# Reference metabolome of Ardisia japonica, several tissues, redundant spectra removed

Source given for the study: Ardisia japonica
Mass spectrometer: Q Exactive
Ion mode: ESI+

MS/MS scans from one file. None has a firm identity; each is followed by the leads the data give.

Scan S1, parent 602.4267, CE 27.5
(57.0708 253) <C4H9+>
(59.0500 35)
(69.0343 23)
(87.0447 1000) <C4H7O2+>
(89.0603 182)
(91.0548 26)
(105.0703 21)
(113.0599 26)
(119.0856 37)
(121.0651 40) <C8H9O+>
(131.0704 265) <C6H11O3+>
(133.0863 69)
(147.0806 38)
(149.0961 36)
(175.0967 240) <C8H15O4+>
(177.1126 25)
(193.1229 27)
(219.1227 98) <C10H19O5+>
(259.2061 55) <C18H27O+>
(303.2328 29)
(387.2390 27)
(602.4297 30) <C32H60NO9+ precursor>
ID: Best ion formula, uncertain: C32H60NO9+. Estimated probability 0.79.

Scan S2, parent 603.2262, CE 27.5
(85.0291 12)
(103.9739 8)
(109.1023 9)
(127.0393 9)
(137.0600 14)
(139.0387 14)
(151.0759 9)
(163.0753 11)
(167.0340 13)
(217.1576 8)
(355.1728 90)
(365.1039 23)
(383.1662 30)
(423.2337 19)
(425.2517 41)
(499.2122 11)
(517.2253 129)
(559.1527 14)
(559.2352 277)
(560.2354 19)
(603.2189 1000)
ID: Neutral losses: C3H2O3 to 517.2253. By mass alone: 139.0387 C7H7O3+, 137.0600 C8H9O2+. Formula: undetermined. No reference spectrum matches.

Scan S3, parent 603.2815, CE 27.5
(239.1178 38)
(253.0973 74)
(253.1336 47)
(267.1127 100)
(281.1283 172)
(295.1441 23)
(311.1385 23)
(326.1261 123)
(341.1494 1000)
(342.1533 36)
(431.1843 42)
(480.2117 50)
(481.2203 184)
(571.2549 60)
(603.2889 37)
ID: Ranked ion formulas (unconfirmed): C33H39N4O7+, score 0.09. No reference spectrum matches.

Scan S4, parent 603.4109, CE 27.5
(57.0707 656) <C4H9+>
(87.0446 193) <C4H7O2+>
(89.0603 1000) <C4H9O2+>
(91.0547 86) <C7H7+>
(93.0704 78) <C7H9+>
(95.0496 40) <C6H7O+>
(118.0780 55)
(119.0494 40) <C8H7O+>
(119.0858 56) <C9H11+>
(121.0650 321) <C8H9O+>
(131.0704 60) <C6H11O3+>
(133.0860 636) <C6H13O3+>
(135.0804 41) <C9H11O+>
(147.0804 129) <C10H11O+>
(149.0960 53) <C10H13O+>
(150.0674 42)
(165.0910 147) <C10H13O2+>
(177.1122 186) <C8H17O4+>
(209.1171 66) <C12H17O3+>
(233.1898 221) <C16H25O+>
(277.2160 325) <C18H29O2+>
(321.2422 52) <C20H33O3+>
ID: Tentatively Igepal CA, CC(C)(C)CC(C)(C)c1ccc(OCCOCCOCCOCCOCCOCCOCCOCCOCCO)cc1 (C32H58O10, [M+H]+). Likely class: Benzene and substituted derivatives. Estimated probability 0.58.
Ranked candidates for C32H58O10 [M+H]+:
  Igepal CA, CC(C)(C)CC(C)(C)c1ccc(OCCOCCOCCOCCOCCOCCOCCOCCOCCO)cc1 0.58
  something else 0.42

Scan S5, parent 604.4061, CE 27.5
(57.0708 413) <C4H9+>
(71.0863 36)
(73.0292 1000) <C3H5O2+>
(87.0447 117) <C4H7O2+>
(89.0604 228) <C4H9O2+>
(91.0548 61) <C7H7+>
(93.0705 51) <C7H9+>
(103.0397 89) <C4H7O3+>
(119.0859 38)
(121.0650 215) <C8H9O+>
(133.0861 197) <C6H13O3+>
(147.0804 78) <C10H11O+>
(165.0913 90) <C10H13O2+>
(177.1125 60) <C8H17O4+>
(205.1069 70) <C9H17O5+>
(209.1177 54) <C12H17O3+>
(233.1900 104) <C16H25O+>
(277.2158 159) <C18H29O2+>
(321.2422 56) <C20H33O3+>
(447.2581 111) <C22H39O9+>
(559.3869 66)
(604.4055 347) <C31H58NO10+ precursor>
ID: Ion C31H58NO10+, likely [M+NH4]+ of C31H54O10; structure open. Estimated probability 0.75.
Ranked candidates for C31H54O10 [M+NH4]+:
  CC(C)(C)CC(C)(C)c1ccc(OCCOCCOCCOCCOCCOCCOCCOCCOC=O)cc1 (in silico) 0.17
  something else 0.83

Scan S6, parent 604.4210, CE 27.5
(55.0551 415) <C4H7+>
(83.0498 664) <C5H7O+>
(91.0547 94) <C7H7+>
(93.0704 152) <C7H9+>
(105.0701 112) <C8H9+>
(107.0859 156) <C8H11+>
(119.0857 119) <C9H11+>
(121.1013 106) <C9H13+>
(131.0856 95) <C10H11+>
(135.1169 250) <C10H15+>
(143.0857 99) <C11H11+>
(157.1012 109) <C12H13+>
(167.0858 114) <C13H11+>
(181.1009 270) <C14H13+>
(195.1169 173) <C15H15+>
(209.1322 136) <C16H17+>
(223.1481 200) <C17H19+>
(255.2107 109) <C19H27+>
(265.1952 603) <C20H25+>
(283.2054 1000) <C20H27O+>
(365.2480 137)
(383.2574 100) <C25H35O3+>
ID: Best ion formula, uncertain: C35H58NO7+. Estimated probability 0.73.

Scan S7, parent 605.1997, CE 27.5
(81.0705 7) <C6H9+>
(123.0444 8) <C7H7O2+>
(139.0395 5) <C7H7O3+>
(151.0379 5)
(163.0386 9) <C9H7O3+>
(189.0530 5) <C9H10NaO3+>
(336.9100 5)
(375.0838 7) <C20H16NaO6+>
(378.1084 7) <C20H19NaO6+•>
(393.0952 32) <C20H18NaO7+>
(393.1413 6)
(408.1183 40) <C21H21NaO7+•>
(409.1277 6) <C23H21O7+>
(545.1681 7)
(557.1832 5)
(605.1982 1000) <C31H34NaO11+ precursor>
ID: Ion C31H34NaO11+, likely [M+Na]+ of C31H34O11; structure open. Estimated probability 0.79.
Ranked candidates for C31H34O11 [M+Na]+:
  buddlenol A, COc1cc(C(O)C(CO)Oc2c(OC)cc(C3Oc4c(OC)cc(C=CC=O)cc4C3CO)cc2OC)ccc1O 0.41
  something else 0.59

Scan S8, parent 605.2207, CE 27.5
(139.0390 7) <C7H7O3+>
(141.0178 5) <C6H5O4+>
(163.0408 6)
(185.0426 11) <C6H10NaO5+>
(189.0521 48) <C9H10NaO3+>
(255.1146 7)
(268.2917 5)
(303.0501 10) <C15H11O7+>
(305.1512 10) <C19H22NaO2+>
(427.1367 18) <C21H24NaO8+>
(441.1561 5)
(442.1614 14) <C22H27NaO8+•>
(443.1679 28) <C22H28NaO8+>
(550.2401 6)
(561.2498 5)
(605.2203 1000) <C28H38NaO13+ precursor>
ID: [M+Na]+ of C28H38O13; a weak lead is Tortoside B (Manglieside E), COc1cc(C2OCC(Cc3cc(OC)c(OC4OC(CO)C(O)C(O)C4O)c(OC)c3)C2CO)cc(OC)c1O or something close to it. Estimated probability 0.51.
Ranked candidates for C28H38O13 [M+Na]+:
  Tortoside B (Manglieside E), COc1cc(C2OCC(Cc3cc(OC)c(OC4OC(CO)C(O)C(O)C4O)c(OC)c3)C2CO)cc(OC)c1O 0.17
  5,5'-Dimethoxylariciresinol 4-O-glucoside, COc1cc(CC2COC(c3cc(OC)c(OC4OC(CO)C(O)C(O)C4O)c(OC)c3)C2CO)cc(OC)c1O 0.17
  COc1cc(C2CC(CO)C(Cc3cc(OC)c(OC4OC(CO)C(O)C(O)C4O)c(OC)c3)O2)cc(OC)c1O 0.05
  something else 0.61
